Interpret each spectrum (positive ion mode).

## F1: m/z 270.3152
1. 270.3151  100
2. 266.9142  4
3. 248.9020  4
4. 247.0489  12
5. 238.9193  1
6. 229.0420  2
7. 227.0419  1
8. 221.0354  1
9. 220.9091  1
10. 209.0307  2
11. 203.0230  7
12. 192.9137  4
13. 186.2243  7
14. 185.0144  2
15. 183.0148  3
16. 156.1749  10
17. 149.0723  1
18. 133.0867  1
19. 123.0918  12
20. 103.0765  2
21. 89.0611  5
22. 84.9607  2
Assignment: Ion formula probably C18H40N+. A better scan would help confirm this. RT = 80 s

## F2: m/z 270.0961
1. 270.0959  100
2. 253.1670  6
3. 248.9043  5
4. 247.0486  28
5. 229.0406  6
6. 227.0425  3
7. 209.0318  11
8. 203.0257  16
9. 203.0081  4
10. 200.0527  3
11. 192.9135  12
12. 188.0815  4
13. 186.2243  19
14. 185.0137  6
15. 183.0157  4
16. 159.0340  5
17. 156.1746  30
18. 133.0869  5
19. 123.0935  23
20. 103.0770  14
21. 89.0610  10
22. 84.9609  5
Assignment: Low-mass fragments fit 89.0610 C4H9O2+. Commonly read as 89.0610 (polyethylene glycol unit), though other structures fit. RT = 81 s

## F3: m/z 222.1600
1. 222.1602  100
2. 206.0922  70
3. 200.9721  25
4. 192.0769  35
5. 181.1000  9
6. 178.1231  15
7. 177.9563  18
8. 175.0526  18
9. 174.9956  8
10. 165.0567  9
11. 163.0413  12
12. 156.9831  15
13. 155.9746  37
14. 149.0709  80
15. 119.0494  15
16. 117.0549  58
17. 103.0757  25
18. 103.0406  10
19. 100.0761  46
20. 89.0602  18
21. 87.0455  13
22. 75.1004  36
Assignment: Ion C12H20N3O+, likely [M+H]+ of C12H19N3O; structure open. Some main peaks are unassigned, so the spectrum may be mixed. RT = 82 s

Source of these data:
Source: Homo sapiens
MS platform: Q Exactive
Study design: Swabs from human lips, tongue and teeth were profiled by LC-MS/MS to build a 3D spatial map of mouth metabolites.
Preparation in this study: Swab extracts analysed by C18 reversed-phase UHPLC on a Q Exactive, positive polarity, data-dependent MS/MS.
Method: C18 RP-UHPLC, Q Exactive, positive mode
Material: mouth swab
Data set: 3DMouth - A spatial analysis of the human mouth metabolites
